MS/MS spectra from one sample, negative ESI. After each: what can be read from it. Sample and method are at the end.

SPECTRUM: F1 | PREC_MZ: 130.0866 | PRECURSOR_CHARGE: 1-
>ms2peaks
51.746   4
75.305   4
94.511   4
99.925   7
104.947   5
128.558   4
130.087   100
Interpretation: Best ion formula, uncertain: C6H12NO2-. A better scan would help confirm this. Retention 192 s. CE 57.

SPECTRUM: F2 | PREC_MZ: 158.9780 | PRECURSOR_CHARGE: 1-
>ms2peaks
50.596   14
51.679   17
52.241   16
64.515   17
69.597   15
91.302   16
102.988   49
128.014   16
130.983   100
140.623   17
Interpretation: Probably not a sample metabolite as such: magnesium adduct ion, MgC3H3O6-. A better scan would help confirm this. Retention 193 s. CE 57.

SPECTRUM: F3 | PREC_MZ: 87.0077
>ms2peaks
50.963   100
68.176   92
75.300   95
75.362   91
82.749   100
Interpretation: Best ion formula, uncertain: C3H3O3-. This ion alone may not settle the call. Much of the strong signal is not assigned to this ion. Retention 193 s. CE 57.

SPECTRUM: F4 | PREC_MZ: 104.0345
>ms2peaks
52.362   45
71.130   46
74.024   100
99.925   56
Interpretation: Ion formula C3H6NO3-; adduct and structure open. A better scan would help confirm this. Much of the strong signal is not assigned to this ion. Retention 193 s. CE 57.

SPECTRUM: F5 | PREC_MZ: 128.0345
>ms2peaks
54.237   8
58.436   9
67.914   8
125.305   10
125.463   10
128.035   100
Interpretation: Ion formula C5H6NO3-; adduct and structure open. A better scan would help confirm this. Retention 194 s. CE 57.

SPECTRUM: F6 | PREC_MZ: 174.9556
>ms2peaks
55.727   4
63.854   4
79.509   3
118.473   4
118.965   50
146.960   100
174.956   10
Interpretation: Reads as inorganic or metal-containing ion. A better scan would help confirm this. Retention 194 s. CE 57.

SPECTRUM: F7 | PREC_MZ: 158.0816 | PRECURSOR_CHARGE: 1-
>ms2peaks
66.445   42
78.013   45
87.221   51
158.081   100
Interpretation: Best ion formula, uncertain: C7H12NO3-. A better scan would help confirm this. Much of the strong signal is not assigned to this ion. Retention 195 s. CE 57.

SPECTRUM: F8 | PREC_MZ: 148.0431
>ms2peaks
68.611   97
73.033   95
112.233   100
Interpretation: Best ion formula, uncertain: C5H8NO4-. The selected precursor is its M+2 isotope peak. Retention 196 s. CE 57.

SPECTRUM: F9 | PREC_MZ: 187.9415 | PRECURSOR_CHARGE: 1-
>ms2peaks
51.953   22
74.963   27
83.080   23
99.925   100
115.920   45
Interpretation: Reads as inorganic or metal-containing ion. Retention 196 s. CE 57.

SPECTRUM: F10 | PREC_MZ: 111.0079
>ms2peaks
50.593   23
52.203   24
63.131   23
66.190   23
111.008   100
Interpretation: Ion formula C5H3O3-; adduct and structure open. A better scan would help confirm this. Retention 197 s. CE 57.

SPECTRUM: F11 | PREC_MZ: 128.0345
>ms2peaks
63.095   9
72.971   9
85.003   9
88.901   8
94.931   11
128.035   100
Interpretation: Best ion formula, uncertain: C5H6NO3-. Retention 198 s. CE 57.

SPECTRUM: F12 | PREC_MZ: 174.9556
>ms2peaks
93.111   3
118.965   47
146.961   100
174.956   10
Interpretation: Reads as inorganic or metal-containing ion. A better scan would help confirm this. Retention 198 s. CE 57.

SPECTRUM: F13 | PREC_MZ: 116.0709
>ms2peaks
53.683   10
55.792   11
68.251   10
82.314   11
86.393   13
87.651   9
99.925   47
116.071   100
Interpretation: Ion formula C5H10NO2-; adduct and structure open. A better scan would help confirm this. Retention 199 s. CE 57.

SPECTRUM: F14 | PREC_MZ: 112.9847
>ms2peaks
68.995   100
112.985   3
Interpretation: [M-H]- of C2HF3O2, probably Trifluoroacetic acid, O=C(O)C(F)(F)F. A better scan would help confirm this. Retention 199 s. CE 57.
Chance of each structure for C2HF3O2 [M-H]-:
  0.77 Trifluoroacetic acid, O=C(O)C(F)(F)F
  0.23 other
Annotated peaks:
  68.995: CF3- (loss of CO2)
  112.985: precursor

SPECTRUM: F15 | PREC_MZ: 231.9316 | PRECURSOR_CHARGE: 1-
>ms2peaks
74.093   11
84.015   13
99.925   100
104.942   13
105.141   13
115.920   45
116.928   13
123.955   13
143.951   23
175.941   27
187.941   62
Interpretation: Reads as inorganic or metal-containing ion. Retention 200 s. CE 57.

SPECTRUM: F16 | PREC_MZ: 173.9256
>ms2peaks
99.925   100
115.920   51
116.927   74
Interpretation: Reads as metal adduct ion. Retention 200 s. CE 57.

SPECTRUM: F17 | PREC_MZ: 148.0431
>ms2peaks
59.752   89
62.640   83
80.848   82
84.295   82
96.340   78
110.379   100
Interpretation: Best ion formula, uncertain: C5H8NO4-. The selected precursor is its M+2 isotope peak. Retention 200 s. CE 57.

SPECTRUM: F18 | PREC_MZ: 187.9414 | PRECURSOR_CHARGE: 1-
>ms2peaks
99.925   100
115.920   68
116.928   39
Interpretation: Reads as inorganic or metal-containing ion. Retention 201 s. CE 57.

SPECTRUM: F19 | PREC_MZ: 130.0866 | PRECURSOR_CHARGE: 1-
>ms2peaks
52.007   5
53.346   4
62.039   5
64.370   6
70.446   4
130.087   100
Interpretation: Best ion formula, uncertain: C6H12NO2-. A better scan would help confirm this. Retention 201 s. CE 57.

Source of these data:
Acquired on: Thermo Q Exactive HF hybrid Orbitrap
Run type: medium control
Dose: 20 µM
Material: bacterial growth medium
Medium: Brain Heart Infusion
Sample metadata: chromatography: HILIC; ACQUITY UPLC BEH Amide (150 x 2.1mm,1.7um); factor: Amoxapine
Dataset: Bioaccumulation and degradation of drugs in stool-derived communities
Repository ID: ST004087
